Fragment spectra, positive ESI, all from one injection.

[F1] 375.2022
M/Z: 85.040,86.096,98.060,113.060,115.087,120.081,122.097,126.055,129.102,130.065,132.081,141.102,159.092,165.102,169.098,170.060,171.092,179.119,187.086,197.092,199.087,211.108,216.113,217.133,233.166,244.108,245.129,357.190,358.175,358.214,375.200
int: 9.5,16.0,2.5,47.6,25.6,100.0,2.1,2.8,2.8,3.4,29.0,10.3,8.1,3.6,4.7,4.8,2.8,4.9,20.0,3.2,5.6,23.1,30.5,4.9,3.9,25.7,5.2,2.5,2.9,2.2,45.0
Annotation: [M+H]+ of C19H26N4O4; a weak lead is CC(C)CC(NC(=O)C(Cc1c[nH]c2ccccc12)NC(=O)CN)C(=O)O or something close to it. Retention time: 2.5 min.
Assigned peaks: m/z 85.040 C3H5N2O+; m/z 86.096 C5H12N+; m/z 113.060 C6H9O2+; m/z 115.087 C5H11N2O+; m/z 120.081 C8H10N+; m/z 132.081 C9H10N+; m/z 141.102 C7H13N2O+; m/z 159.092 C10H11N2+; m/z 169.098 C8H13N2O2+; m/z 170.060 C11H8NO+; m/z 187.086 C11H11N2O+; m/z 199.087 C12H11N2O+; m/z 211.108 C10H15N2O3+; m/z 216.113 C12H14N3O+; m/z 217.133 C13H17N2O+; m/z 244.108 C13H14N3O2+; m/z 245.129 C14H17N2O2+; m/z 375.200 C19H27N4O4+ (precursor)

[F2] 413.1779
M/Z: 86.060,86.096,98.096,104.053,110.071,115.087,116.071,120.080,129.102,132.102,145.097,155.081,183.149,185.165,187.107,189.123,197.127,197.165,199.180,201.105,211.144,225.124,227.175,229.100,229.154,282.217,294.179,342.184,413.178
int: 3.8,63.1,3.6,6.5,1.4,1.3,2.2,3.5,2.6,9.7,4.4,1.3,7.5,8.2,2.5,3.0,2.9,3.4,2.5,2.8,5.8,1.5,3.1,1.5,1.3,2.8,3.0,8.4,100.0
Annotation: By mass alone: 145.097 C6H13N2O2+, 120.080 C8H10N+, 98.096 C6H12N+, 86.096 C5H12N+, 86.060 C4H8NO+. No formula scored well. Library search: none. Retention time: 2.5 min.

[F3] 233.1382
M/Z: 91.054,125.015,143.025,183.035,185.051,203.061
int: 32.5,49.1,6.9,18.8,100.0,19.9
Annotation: The ion is C11H21O5+. This scan alone may not settle the call. Retention time: 2.5 min.

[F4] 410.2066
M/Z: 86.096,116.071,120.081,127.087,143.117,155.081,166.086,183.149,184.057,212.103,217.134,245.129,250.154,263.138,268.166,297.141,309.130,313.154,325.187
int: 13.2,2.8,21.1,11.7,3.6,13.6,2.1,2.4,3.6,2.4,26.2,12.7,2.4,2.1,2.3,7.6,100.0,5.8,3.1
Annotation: The ion is C23H28N3O4+. This scan alone may not settle the call. Retention time: 2.5 min.

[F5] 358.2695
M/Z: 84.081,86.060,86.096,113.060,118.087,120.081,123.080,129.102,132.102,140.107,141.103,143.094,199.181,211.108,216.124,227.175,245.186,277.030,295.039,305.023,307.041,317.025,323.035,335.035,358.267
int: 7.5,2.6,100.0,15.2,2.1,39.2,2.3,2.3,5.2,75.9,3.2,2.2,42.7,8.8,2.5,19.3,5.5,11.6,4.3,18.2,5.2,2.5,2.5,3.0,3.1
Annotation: C18H36N3O4+; most likely C18H35N3O4 as [M+H]+. No structure assigned. Retention time: 2.5 min.
Structure candidates for C18H35N3O4 [M+H]+, most likely first: Leu-leu-leu, CC(C)CC(N)C(=O)NC(CC(C)C)C(=O)NC(CC(C)C)C(=O)O 0.15; Leu-Ile-Ile, CCC(C)C(NC(=O)C(NC(=O)C(N)CC(C)C)C(C)CC)C(=O)O 0.10; Leu-Leu-Ile, CCC(C)C(NC(=O)C(CC(C)C)NC(=O)C(N)CC(C)C)C(=O)O 0.06; Ile-Leu-Leu, CCC(C)C(N)C(=O)NC(CC(C)C)C(=O)NC(CC(C)C)C(=O)O 0.05; Ile-Ile-Ile, CCC(C)C(N)C(=O)NC(C(=O)NC(C(=O)O)C(C)CC)C(C)CC 0.05; none of these 0.59
Assigned peaks: m/z 84.081 C5H10N+; m/z 86.096 C5H12N+; m/z 113.060 C6H9O2+; m/z 120.081 C8H10N+; m/z 132.102 C6H14NO2+; m/z 140.107 C8H14NO+; m/z 199.181 C11H23N2O+; m/z 227.175 C12H23N2O2+; m/z 245.186 C12H25N2O3+; m/z 358.267 C18H36N3O4+ (precursor)

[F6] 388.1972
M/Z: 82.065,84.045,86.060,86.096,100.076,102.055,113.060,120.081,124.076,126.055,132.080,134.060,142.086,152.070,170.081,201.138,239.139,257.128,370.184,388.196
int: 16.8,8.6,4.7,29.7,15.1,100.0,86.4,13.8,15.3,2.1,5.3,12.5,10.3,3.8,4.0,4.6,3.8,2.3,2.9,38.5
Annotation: By mass alone: 142.086 C7H12NO2+, 132.080 C9H10N+, 124.076 C7H10NO+, 120.081 C8H10N+, 113.060 C6H9O2+, 102.055 C4H8NO2+, 100.076 C5H10NO+, 86.096 C5H12N+, 84.045 C4H6NO+, 82.065 C5H8N+. No formula scored well. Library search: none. Retention time: 2.5 min.

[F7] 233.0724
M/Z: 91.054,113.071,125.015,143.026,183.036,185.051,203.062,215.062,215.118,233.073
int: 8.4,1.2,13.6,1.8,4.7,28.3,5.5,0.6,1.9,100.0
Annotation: C13H14O2P+; most likely C13H13O2P as [M+H]+. No structure assigned. Class: Benzene and substituted derivatives. Retention time: 2.6 min.
Structure candidates for C13H13O2P [M+H]+, most likely first: (Diphenylphosphoryl)methanol, O=P(CO)(c1ccccc1)c1ccccc1 0.46; none of these 0.54
Assigned peaks: m/z 143.026 C6H8O2P+ loss of C7H6; m/z 233.073 C13H14O2P+ (precursor)

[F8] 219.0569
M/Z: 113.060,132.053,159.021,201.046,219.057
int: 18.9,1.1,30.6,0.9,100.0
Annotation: Best ion formula, uncertain: C12H12O2P+. Retention time: 2.6 min.

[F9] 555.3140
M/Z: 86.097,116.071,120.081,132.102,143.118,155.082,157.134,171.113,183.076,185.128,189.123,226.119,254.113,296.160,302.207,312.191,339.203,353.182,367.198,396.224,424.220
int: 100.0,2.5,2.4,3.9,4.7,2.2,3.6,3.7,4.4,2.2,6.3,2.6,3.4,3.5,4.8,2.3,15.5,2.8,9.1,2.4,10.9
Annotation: C25H43N6O8+; most likely C25H42N6O8 as [M+H]+. No structure assigned. Retention time: 2.6 min.
Assigned peaks: m/z 86.097 C5H12N+; m/z 143.118 C7H15N2O+; m/z 183.076 C8H11N2O3+; m/z 189.123 C8H17N2O3+; m/z 302.207 C14H28N3O4+; m/z 339.203 C16H27N4O4+; m/z 367.198 C17H27N4O5+; m/z 424.220 C19H30N5O6+

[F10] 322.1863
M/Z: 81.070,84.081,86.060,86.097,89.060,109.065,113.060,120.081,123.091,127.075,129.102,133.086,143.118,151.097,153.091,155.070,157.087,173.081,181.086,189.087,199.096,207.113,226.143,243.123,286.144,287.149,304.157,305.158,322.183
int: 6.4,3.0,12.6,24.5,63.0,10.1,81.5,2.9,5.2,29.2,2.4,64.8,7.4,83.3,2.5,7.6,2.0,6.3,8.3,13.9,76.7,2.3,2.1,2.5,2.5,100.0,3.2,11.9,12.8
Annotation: Best ion formula, uncertain: C14H28NO7+. Retention time: 2.6 min.
Assigned peaks: m/z 81.070 C6H9+; m/z 89.060 C4H9O2+; m/z 109.065 C7H9O+; m/z 113.060 C6H9O2+; m/z 127.075 C7H11O2+; m/z 133.086 C6H13O3+; m/z 151.097 C6H15O4+; m/z 155.070 C8H11O3+; m/z 173.081 C8H13O4+; m/z 287.149 C14H23O6+ loss of H2O + NH3; m/z 305.158 C14H25O7+ loss of NH3; m/z 322.183 C14H28NO7+ (precursor)

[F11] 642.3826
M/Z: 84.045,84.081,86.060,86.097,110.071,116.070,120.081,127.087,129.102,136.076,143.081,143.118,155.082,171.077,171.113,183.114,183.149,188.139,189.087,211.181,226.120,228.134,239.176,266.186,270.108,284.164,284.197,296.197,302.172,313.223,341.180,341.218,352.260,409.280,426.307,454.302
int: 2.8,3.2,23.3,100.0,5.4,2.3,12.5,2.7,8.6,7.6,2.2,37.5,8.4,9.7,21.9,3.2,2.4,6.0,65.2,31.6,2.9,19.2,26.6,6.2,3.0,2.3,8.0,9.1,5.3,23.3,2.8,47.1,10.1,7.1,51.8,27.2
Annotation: C29H52N7O9+; most likely C29H51N7O9 as [M+H]+. No structure assigned. Class: Carboxylic acids and derivatives. Retention time: 2.7 min.
Assigned peaks: m/z 86.060 C4H8NO+; m/z 86.097 C5H12N+; m/z 110.071 C5H8N3+; m/z 120.081 C8H10N+; m/z 129.102 C6H13N2O+; m/z 136.076 C8H10NO+; m/z 143.118 C7H15N2O+; m/z 155.082 C7H11N2O2+; m/z 171.077 C7H11N2O3+; m/z 171.113 C8H15N2O2+; m/z 188.139 C8H18N3O2+; m/z 189.087 C7H13N2O4+; m/z 211.181 C12H23N2O+; m/z 228.134 C10H18N3O3+; m/z 239.176 C13H23N2O2+; m/z 266.186 C14H24N3O2+; m/z 284.197 C14H26N3O3+; m/z 296.197 C15H26N3O3+; m/z 313.223 C15H29N4O3+; m/z 352.260 C19H34N3O3+

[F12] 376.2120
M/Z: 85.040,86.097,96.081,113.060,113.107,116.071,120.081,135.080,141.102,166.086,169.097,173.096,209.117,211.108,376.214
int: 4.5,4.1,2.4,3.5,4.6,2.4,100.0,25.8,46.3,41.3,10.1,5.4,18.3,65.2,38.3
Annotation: Likely CC(C)(c1ccc(OCC(O)CN)cc1)c1ccc(OCC(O)CO)cc1 (C21H29NO5, [M+H]+). Class: Benzene and substituted derivatives. This scan alone may not settle the call. Retention time: 2.7 min.
Structure candidates for C21H29NO5 [M+H]+, most likely first: CC(C)(c1ccc(OCC(O)CN)cc1)c1ccc(OCC(O)CO)cc1 0.70; none of these 0.30
Assigned peaks: m/z 86.097 C5H12N+; m/z 120.081 C8H10N+; m/z 135.080 C9H11O+; m/z 166.086 C9H12NO2+; m/z 173.096 C12H13O+; m/z 209.117 C12H17O3+; m/z 376.214 C21H30NO5+ (precursor)

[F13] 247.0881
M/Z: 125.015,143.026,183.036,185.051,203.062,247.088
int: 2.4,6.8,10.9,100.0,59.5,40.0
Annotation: Tentative formulas, best first: C14H16O2P+ (100% of fragment height); C10H13F2N2O3+ (100% of fragment height). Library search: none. Retention time: 2.7 min.

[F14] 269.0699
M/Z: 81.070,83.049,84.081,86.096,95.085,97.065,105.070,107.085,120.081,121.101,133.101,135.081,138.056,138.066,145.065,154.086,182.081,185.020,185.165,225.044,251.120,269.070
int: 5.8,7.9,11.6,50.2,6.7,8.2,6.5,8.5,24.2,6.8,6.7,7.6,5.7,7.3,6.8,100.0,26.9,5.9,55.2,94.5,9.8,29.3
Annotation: Best ion formula, uncertain: C10H13N4O3S+. This scan alone may not settle the call. Retention time: 2.7 min.
Assigned peaks: m/z 81.070 C6H9+; m/z 83.049 C5H7O+; m/z 84.081 C5H10N+; m/z 95.085 C7H11+; m/z 97.065 C6H9O+; m/z 105.070 C8H9+; m/z 107.085 C8H11+; m/z 120.081 C8H10N+; m/z 138.056 C7H8NO2+; m/z 138.066 C6H8N3O+; m/z 154.086 C8H12NO2+; m/z 182.081 C9H12NO3+ loss of CHN3S; m/z 225.044 C8H9N4O2S+ loss of C2H4O; m/z 269.070 C10H13N4O3S+ (precursor)

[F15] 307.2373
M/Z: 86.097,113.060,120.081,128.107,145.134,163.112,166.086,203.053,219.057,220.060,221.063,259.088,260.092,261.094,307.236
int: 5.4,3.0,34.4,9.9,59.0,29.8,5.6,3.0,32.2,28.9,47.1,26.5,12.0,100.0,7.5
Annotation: Best ion formula, uncertain: C18H31N2O2+. Some main peaks are unassigned, so the spectrum may be mixed. Retention time: 2.7 min.

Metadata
Organism or sample type: Homo sapiens
Mass spectrometer: Q Exactive
Clinical group: no disease reported
Material: tooth powder
Method: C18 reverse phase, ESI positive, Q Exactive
Extract: methanol-water (1:1)
Data set: phase2 1000 teeth
